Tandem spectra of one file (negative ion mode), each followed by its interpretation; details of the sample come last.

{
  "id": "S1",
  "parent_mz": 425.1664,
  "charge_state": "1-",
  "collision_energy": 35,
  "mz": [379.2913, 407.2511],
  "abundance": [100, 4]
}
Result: Ion formula C17H29O12-; adduct and structure open. A better scan would help confirm this. Much of the strong signal is not assigned to this ion. RT = 36.6 min

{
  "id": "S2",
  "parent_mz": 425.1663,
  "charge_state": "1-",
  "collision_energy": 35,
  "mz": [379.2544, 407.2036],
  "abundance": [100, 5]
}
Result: Ion formula C17H29O12-; adduct and structure open. A better scan would help confirm this. Much of the strong signal is not assigned to this ion. RT = 36.6 min

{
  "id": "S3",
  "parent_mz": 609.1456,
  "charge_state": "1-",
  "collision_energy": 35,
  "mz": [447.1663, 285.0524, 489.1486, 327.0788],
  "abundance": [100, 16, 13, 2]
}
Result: Ion formula C27H29O16-; adduct and structure open. A better scan would help confirm this. RT = 36.8 min.
Assigned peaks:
- 447.1663 C23H27O9-

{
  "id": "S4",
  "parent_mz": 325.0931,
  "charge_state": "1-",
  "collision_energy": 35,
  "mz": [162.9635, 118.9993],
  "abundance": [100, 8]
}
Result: Ion formula probably C15H17O8-. A better scan would help confirm this. Much of the strong signal is not assigned to this ion. RT = 36.8 min

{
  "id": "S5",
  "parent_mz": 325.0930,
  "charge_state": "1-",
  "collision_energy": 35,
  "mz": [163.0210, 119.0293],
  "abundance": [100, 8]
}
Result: Ion formula probably C15H17O8-. A better scan would help confirm this. Much of the strong signal is not assigned to this ion. RT = 36.8 min

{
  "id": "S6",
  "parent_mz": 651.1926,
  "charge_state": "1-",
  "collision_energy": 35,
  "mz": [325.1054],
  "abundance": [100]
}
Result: Ion formula probably C30H35O16-. A better scan would help confirm this. RT = 36.9 min

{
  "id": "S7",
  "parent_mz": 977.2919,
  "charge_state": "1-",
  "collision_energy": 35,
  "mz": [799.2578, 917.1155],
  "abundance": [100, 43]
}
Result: Ion formula probably C45H53O24-. A better scan would help confirm this. RT = 36.9 min.
Assigned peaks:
- 799.2578 C43H43O15-

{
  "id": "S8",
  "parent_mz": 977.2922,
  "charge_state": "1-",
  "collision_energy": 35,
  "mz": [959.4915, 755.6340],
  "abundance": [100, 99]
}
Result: Ion formula probably C45H53O24-. A better scan would help confirm this. Much of the strong signal is not assigned to this ion. RT = 37.0 min

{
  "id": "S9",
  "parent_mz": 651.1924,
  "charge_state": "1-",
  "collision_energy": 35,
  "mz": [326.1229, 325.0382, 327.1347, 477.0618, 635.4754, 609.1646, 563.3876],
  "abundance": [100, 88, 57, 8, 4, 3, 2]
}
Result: Ion formula probably C30H35O16-. A better scan would help confirm this. RT = 37.0 min

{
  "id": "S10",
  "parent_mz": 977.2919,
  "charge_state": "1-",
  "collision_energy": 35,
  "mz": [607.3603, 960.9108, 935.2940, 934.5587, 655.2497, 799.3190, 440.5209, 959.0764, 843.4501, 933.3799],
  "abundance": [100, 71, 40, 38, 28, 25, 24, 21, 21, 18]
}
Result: Ion C45H53O24-, likely [M-H]- of C45H54O24; structure open. Much of the strong signal is not assigned to this ion. RT = 37.0 min

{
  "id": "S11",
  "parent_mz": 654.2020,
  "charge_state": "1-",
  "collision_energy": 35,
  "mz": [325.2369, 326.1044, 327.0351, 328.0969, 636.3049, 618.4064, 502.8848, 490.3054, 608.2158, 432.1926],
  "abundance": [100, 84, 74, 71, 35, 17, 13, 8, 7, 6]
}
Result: No annotation. RT = 37.2 min

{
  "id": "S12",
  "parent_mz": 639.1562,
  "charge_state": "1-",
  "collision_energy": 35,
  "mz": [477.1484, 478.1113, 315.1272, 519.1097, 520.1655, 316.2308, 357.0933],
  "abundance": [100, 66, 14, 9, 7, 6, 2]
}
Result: Ion formula probably C28H31O17-. A better scan would help confirm this. RT = 37.3 min

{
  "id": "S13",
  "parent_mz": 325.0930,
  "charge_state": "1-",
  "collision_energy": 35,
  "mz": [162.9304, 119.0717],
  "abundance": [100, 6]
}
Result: Ion formula probably C15H17O8-. A better scan would help confirm this. Much of the strong signal is not assigned to this ion. RT = 37.4 min

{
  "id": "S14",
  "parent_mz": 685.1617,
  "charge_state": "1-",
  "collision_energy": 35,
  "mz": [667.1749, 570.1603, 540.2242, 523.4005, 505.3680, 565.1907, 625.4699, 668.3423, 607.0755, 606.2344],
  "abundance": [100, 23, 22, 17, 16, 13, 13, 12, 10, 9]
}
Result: Ion formula probably C29H33O19-. Much of the strong signal is not assigned to this ion. RT = 37.4 min

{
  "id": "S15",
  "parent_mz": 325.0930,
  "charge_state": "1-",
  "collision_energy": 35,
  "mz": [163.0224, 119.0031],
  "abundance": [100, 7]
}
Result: Ion formula probably C15H17O8-. A better scan would help confirm this. Much of the strong signal is not assigned to this ion. RT = 37.4 min

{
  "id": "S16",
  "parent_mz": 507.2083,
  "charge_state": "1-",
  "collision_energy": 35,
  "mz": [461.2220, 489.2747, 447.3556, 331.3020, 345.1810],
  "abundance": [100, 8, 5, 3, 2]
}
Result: Ion formula C22H35O13-; adduct and structure open. A better scan would help confirm this. Much of the strong signal is not assigned to this ion. RT = 37.4 min

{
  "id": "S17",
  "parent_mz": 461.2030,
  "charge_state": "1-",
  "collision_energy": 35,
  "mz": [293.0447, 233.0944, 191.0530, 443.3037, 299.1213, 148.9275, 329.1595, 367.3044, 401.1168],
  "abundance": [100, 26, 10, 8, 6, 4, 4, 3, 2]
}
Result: Ion formula C21H33O11-; adduct and structure open. A better scan would help confirm this. Much of the strong signal is not assigned to this ion. RT = 37.5 min

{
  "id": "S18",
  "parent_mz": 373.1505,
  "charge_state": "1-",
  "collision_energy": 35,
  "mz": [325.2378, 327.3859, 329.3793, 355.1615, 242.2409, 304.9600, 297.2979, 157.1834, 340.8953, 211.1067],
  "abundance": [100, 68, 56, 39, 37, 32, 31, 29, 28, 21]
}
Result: Ion formula probably C17H25O9-. A better scan would help confirm this. Much of the strong signal is not assigned to this ion. RT = 37.5 min

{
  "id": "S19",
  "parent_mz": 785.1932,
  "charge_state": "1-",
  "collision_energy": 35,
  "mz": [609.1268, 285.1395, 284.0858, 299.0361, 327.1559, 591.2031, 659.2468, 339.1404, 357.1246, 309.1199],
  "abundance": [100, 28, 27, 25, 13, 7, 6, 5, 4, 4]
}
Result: Ion formula probably C37H37O19-. A better scan would help confirm this. RT = 37.6 min.
Assigned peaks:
- 609.1268 C30H25O14-
- 339.1404 C24H19O2-

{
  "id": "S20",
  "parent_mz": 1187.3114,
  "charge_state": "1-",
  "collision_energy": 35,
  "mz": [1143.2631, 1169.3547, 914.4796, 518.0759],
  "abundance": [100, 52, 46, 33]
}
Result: Ion formula probably C54H59O30-. A better scan would help confirm this. Much of the strong signal is not assigned to this ion. RT = 37.6 min

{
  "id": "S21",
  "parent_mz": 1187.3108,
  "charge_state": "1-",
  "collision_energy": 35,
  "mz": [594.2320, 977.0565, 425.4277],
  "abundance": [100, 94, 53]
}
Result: Ion formula probably C54H59O30-. A better scan would help confirm this. Much of the strong signal is not assigned to this ion. RT = 37.6 min

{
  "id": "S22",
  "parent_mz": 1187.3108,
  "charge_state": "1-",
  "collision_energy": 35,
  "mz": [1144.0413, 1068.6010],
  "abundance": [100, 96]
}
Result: Ion formula probably C54H59O30-. A better scan would help confirm this. Much of the strong signal is not assigned to this ion. RT = 37.6 min

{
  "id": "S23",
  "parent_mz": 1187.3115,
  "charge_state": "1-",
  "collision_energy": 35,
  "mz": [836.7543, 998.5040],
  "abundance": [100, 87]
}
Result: Ion formula C54H59O30-; adduct and structure open. Another ion of the same compound would help confirm this. Much of the strong signal is not assigned to this ion. RT = 37.7 min

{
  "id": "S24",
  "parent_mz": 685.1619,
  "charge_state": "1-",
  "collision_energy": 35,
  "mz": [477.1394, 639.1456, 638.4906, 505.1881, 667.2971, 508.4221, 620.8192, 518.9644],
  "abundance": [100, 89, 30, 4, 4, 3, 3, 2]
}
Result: Ion formula probably C29H33O19-. A better scan would help confirm this. Much of the strong signal is not assigned to this ion. RT = 37.8 min

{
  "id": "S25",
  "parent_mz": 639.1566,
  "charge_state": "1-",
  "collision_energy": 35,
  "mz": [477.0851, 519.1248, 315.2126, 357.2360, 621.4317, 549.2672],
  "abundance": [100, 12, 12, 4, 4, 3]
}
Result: Ion formula probably C28H31O17-. RT = 37.8 min

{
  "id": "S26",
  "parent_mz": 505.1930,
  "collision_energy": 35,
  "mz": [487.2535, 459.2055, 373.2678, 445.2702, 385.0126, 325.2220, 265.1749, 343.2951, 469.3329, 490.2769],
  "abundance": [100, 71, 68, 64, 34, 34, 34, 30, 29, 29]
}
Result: Ion formula probably C22H33O13-. A better scan would help confirm this. Much of the strong signal is not assigned to this ion. RT = 37.9 min

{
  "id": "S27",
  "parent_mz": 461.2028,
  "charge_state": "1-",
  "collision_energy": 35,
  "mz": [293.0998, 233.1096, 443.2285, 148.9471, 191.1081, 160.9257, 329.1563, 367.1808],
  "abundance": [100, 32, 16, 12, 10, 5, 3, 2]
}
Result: Ion formula probably C21H33O11-. Another ion of the same compound would help confirm this. Much of the strong signal is not assigned to this ion. RT = 38.0 min

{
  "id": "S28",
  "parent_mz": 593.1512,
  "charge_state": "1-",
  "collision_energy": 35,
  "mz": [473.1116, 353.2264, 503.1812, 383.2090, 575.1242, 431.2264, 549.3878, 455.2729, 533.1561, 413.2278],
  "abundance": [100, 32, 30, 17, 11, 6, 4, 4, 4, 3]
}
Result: Ion formula C27H29O15-; adduct and structure open. RT = 38.0 min

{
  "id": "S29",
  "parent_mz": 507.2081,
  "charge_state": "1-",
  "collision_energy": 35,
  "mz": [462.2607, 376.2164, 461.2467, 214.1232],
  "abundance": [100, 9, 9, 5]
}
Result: Ion formula C22H35O13-; adduct and structure open. A better scan would help confirm this. Much of the strong signal is not assigned to this ion. RT = 38.0 min

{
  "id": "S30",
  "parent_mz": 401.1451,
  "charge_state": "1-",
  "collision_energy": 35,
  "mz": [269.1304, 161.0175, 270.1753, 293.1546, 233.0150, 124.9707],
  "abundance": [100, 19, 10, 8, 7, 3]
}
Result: Ion formula C18H25O10-; adduct and structure open. A better scan would help confirm this. Much of the strong signal is not assigned to this ion. RT = 38.1 min

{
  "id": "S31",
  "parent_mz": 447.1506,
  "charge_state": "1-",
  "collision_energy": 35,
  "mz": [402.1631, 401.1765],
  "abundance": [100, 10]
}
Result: Ion formula C19H27O12-; adduct and structure open. Another ion of the same compound would help confirm this. Much of the strong signal is not assigned to this ion. RT = 38.1 min

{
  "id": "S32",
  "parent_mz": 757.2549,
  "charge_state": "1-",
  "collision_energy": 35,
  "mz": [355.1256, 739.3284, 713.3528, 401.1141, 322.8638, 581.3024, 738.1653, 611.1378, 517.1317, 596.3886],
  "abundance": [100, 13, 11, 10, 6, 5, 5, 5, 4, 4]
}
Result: Ion formula probably C34H45O19-. RT = 38.2 min.
Assigned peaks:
- 355.1256 C13H23O11-

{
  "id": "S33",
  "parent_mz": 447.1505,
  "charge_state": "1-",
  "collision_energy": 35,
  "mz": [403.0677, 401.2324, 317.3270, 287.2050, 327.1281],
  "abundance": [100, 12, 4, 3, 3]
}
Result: Ion formula probably C19H27O12-. Much of the strong signal is not assigned to this ion. RT = 38.2 min

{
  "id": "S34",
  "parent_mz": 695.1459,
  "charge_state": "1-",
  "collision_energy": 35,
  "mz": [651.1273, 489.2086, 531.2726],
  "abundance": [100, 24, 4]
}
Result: Ion formula probably C30H31O19-. A better scan would help confirm this. Much of the strong signal is not assigned to this ion. RT = 38.4 min

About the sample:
Listed for the study as a whole: Petroselinum crispum, blank sample
Mass spectrometer: LTQ-FT (Thermo Fisher Scientific)
This injection: organism: Petroselinum crispum; tissue: shoot; treatment: greenhouse grown, 34S labeled
Project: LC-MS analysis of parsley
Repository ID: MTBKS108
